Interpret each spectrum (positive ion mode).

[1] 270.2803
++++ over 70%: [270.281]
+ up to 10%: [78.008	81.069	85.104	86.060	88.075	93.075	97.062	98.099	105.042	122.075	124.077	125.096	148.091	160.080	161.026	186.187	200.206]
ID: Best ion formula, uncertain: C17H36NO+. A better scan would help confirm this. tR 4.1 min.

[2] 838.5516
++++ over 70%: [184.074]
++ 10 to 30%: [86.096 [C5H12N+]	125.000]
+ up to 10%: [185.078]
ID: Best ion formula, uncertain: C44H82NNaO10P+. This ion alone may not settle the call. tR 4.2 min.

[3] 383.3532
++++ over 70%: [109.101 [C8H13+]]
++ 10 to 30%: [81.070 [C6H9+]	95.088]
+ up to 10%: [80.910	84.080	86.095	109.063	129.072	130.079	147.116 [C11H15+]	159.118 [C12H15+]	163.112 [C11H15O+]	166.013	210.926	211.157	213.127	214.248	241.052	264.274	271.173	308.320	309.341]
ID: Best ion formula, uncertain: C24H47O3+. A better scan would help confirm this. tR 4.2 min.

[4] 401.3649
++++ over 70%: [109.103 [C8H13+]]
++ 10 to 30%: [79.054 [C6H7+]	81.071 [C6H9+]	82.072	125.000	184.077]
+ up to 10%: [80.062	86.096	91.058	95.086 [C7H11+]	97.065 [C6H9O+]	98.983	107.085 [C8H11+]	110.072	137.096 [C9H13O+]	157.104	159.114	161.134	164.968	221.960	238.121	365.374]
ID: Best ion formula, uncertain: C24H49O4+. A better scan would help confirm this. tR 4.3 min.

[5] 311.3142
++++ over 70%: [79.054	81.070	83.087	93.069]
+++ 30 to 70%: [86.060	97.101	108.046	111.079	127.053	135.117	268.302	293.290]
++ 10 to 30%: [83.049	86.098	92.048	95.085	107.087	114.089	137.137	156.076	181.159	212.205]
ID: Fragments with one fitting formula: 107.087 C8H11+, 97.101 C7H13+, 86.098 C5H12N+, 86.060 C4H8NO+. No confident formula. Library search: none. tR 4.3 min.

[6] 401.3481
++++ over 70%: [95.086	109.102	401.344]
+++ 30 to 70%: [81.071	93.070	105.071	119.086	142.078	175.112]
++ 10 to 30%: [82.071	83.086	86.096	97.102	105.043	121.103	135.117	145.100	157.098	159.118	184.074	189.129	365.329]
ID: Neutral losses: 2 H2O to 365.329. Fragments with one fitting formula: 121.103 C9H13+, 119.086 C9H11+, 109.102 C8H13+, 97.102 C7H13+, 95.086 C7H11+, 93.070 C7H9+, 86.096 C5H12N+, 83.086 C6H11+, 81.071 C6H9+. No confident formula. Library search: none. tR 4.3 min.

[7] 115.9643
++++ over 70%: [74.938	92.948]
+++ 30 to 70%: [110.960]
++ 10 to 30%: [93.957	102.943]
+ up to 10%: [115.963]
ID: Likely inorganic or metal-containing ion. tR 4.3 min.

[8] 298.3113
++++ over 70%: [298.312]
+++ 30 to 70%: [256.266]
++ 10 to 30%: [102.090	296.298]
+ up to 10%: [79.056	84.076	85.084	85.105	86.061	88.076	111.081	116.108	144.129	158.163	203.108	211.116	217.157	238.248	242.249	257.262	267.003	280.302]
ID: Ion C19H40NO+, likely [M+H]+ of C19H39NO; structure open. tR 4.3 min.

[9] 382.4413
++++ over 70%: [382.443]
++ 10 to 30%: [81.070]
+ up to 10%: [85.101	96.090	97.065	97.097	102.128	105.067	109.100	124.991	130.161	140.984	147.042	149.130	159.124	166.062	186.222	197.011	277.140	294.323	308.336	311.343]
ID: Fragments with one fitting formula: 102.128 C6H16N+, 85.101 C6H13+. No confident formula. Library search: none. tR 4.3 min.

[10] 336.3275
++++ over 70%: [81.070 [C6H9+]	95.085 [C7H11+]]
++ 10 to 30%: [79.054 [C6H7+]	83.085 [C6H11+]	86.061 [C4H8NO+]	91.055 [C7H7+]	93.069 [C7H9+]	97.066 [C6H9O+]	107.088	109.099	119.089	123.117 [C9H15+]	135.112	140.106 [C8H14NO+ (loss of C14H28)]	147.117 [C11H15+ (loss of C11H27NO)]	151.148 [C11H19+ (loss of C11H23NO)]	161.138	319.296	336.328 [precursor]]
+ up to 10%: [155.972	173.104	249.219]
ID: Best ion formula, uncertain: C22H42NO+. tR 4.4 min.

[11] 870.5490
++++ over 70%: [184.074]
++ 10 to 30%: [86.097 [C5H12N+]	125.000]
+ up to 10%: [185.076]
ID: Best ion formula, uncertain: C46H81NO12P+. Likely class: Glycerophospholipids. tR 4.4 min.
Chance of each structure: CCCCCC(O)C=CC1C(=O)CC(O)C1CCCCCCC(=O)OC(COC(=O)CCCCCCCCc1oc(CCC)c(C)c1C)COP(=O)(O)OCC[N+](C)(C)C as [M+H]+, p=15% | CCCCCC(O)C=CC1C(=O)CC(O)C1CCCCCCC(=O)OCC(COP(=O)(O)OCC[N+](C)(C)C)OC(=O)CCCCCCCCc1oc(CCC)c(C)c1C as [M+H]+, p=8% | CCC=CCC(C=CC1C2CC(OO2)C1CC=CCCCC(=O)OC(COC(=O)CCCCCCCC=CCCCCCCCC)COP(=O)([O-])OCC[N+](C)(C)C)OO as [M+H]+, p=3% | none of these, p=74%

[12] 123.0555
++++ over 70%: [123.056 [precursor]]
+++ 30 to 70%: [80.051 [C5H6N+ (loss of HNCO)]]
+ up to 10%: [78.036	79.037	96.043 [C5H6NO+ (loss of HCN)]	98.943	103.056	105.044 [C6H5N2+ (loss of H2O)]	105.066	115.960	119.057]
ID: Likely Nicotinamide, NC(=O)c1cccnc1 (C6H6N2O, [M+H]+). Likely class: Pyridines and derivatives. A better scan would help confirm this. tR 4.4 min.
Chance of each structure for C6H6N2O [M+H]+: Nicotinamide, NC(=O)c1cccnc1, p=85% | none of these, p=15%

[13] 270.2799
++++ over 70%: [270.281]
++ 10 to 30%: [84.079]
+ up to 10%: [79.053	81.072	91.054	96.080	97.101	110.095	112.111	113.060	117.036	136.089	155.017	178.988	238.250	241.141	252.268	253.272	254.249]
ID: Best ion formula, uncertain: C17H36NO+. tR 4.5 min.

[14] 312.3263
++++ over 70%: [312.327 [precursor]]
++ 10 to 30%: [88.076 [C4H10NO+]]
+ up to 10%: [81.042	86.099	89.079	105.069	108.044	112.077	113.958	117.112	125.004	128.047	154.066	155.063	160.986	164.969	270.276	270.309	271.732	276.703	293.285	310.302]
ID: Best ion formula, uncertain: C20H42NO+. tR 4.5 min.

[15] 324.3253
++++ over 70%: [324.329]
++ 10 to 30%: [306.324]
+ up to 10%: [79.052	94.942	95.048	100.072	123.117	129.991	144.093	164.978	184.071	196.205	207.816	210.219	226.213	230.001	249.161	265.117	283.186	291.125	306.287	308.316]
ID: Best ion formula, uncertain: C21H42NO+. A better scan would help confirm this. tR 4.5 min.

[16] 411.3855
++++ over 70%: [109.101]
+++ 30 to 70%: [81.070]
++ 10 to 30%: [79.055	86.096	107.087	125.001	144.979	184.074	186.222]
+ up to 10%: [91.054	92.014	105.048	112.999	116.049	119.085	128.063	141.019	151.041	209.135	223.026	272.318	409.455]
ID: Fragments with one fitting formula: 107.087 C8H11+, 86.096 C5H12N+, 79.055 C6H7+. No confident formula. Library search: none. tR 4.7 min.

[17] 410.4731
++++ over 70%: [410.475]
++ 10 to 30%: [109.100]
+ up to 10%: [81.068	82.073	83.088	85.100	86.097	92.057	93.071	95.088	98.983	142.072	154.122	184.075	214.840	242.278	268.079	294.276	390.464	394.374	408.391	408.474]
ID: Fragments with one fitting formula: 93.071 C7H9+, 86.097 C5H12N+, 85.100 C6H13+. No confident formula. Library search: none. tR 4.7 min.

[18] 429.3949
++++ over 70%: [81.071 [C6H9+]	109.102 [C8H13+]]
+++ 30 to 70%: [79.057]
++ 10 to 30%: [95.083	107.087 [C8H11+]	110.104	124.998	184.071	427.305]
+ up to 10%: [96.089	123.117 [C9H15+]	134.992	146.071	178.980	179.003	185.072	206.026	226.087	247.245	257.094	325.051	394.382]
ID: Best ion formula, uncertain: C26H53O4+. A better scan would help confirm this. tR 4.8 min.

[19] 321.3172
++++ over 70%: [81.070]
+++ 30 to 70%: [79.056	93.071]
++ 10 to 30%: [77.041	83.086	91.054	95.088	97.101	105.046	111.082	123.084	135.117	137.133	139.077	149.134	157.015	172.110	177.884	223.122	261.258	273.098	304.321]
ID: Best ion formula, uncertain: C22H41O+. A better scan would help confirm this. tR 4.8 min.

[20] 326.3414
++++ over 70%: [284.296 [C18H38NO+ (loss of C3H6)]	326.343 [precursor]]
+++ 30 to 70%: [285.300]
++ 10 to 30%: [98.097 [C6H12N+]	324.331]
+ up to 10%: [79.055 [C6H7+]	84.079	88.075 [C4H10NO+]	100.068	105.040	122.092	139.074	144.081	170.077	188.032	208.113	212.232	233.900	258.891	287.321	307.305	324.226]
ID: Best ion formula, uncertain: C21H44NO+. tR 4.8 min.
Chance of each structure for C21H43NO [M+H]+: N-propyloctadecanamide, CCCCCCCCCCCCCCCCCC(=O)NCCC, p=16% | none of these, p=84%

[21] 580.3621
++++ over 70%: [184.073]
+++ 30 to 70%: [86.096 [C5H12N+]	124.999]
+ up to 10%: [79.057	81.071 [C6H9+]	83.087 [C6H11+]	87.104	98.984 [H4O4P+]	104.108 [C5H14NO+]	107.085 [C8H11+]	129.984	130.966	133.106	145.105	149.135	153.023	165.043	166.064 [C5H13NO3P+]	174.073	185.075	210.932	222.093 [C15H12NO+]]
ID: Probably PC 20:1;O, C28H54NO9P, as [M+H]+. tR 4.9 min.

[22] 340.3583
++++ over 70%: [340.359 [precursor]]
+++ 30 to 70%: [88.075 [C4H10NO+]]
++ 10 to 30%: [338.344]
+ up to 10%: [79.053 [C6H7+]	81.069 [C6H9+]	83.085 [C6H11+]	84.090	85.102 [C6H13+]	86.060 [C4H8NO+]	86.097 [C5H12N+]	93.069 [C7H9+]	95.085 [C7H11+]	97.065 [C6H9O+]	97.101 [C7H13+]	105.046	114.127 [C7H16N+]	149.135	163.149 [C12H19+ (loss of C10H27NO)]	184.075	298.314	303.311	321.319]
ID: Ion C22H46NO+, likely [M+H]+ of C22H45NO; structure open. A better scan would help confirm this. tR 5.0 min.
Chance of each structure for C22H45NO [M+H]+: Docosanamide, CCCCCCCCCCCCCCCCCCCCCC(N)=O, p=32% | none of these, p=68%

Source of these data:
Source: Mus musculus
Mass spectrometer: maXis
Health: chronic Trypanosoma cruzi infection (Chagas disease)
Material: heart tissue
Data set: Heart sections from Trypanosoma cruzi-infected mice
